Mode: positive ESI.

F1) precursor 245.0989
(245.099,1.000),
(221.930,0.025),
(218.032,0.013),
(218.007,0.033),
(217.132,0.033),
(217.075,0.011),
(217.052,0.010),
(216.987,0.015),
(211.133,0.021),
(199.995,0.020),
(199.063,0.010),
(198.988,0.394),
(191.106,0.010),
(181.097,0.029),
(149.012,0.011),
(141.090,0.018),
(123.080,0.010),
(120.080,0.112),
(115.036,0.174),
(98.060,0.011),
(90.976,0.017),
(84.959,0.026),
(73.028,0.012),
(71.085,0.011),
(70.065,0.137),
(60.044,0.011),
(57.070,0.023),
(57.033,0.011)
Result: By mass alone: 120.080 C8H10N+, 70.065 C4H8N+, 57.070 C4H9+. RT = 7.1 min

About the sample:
Organism or sample type: Archangium primigenium
Mass spectrometer: Orbitrap Fusion
Method: Orbitrap Fusion
Title: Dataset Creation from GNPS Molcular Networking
Keywords: Archangium
Repository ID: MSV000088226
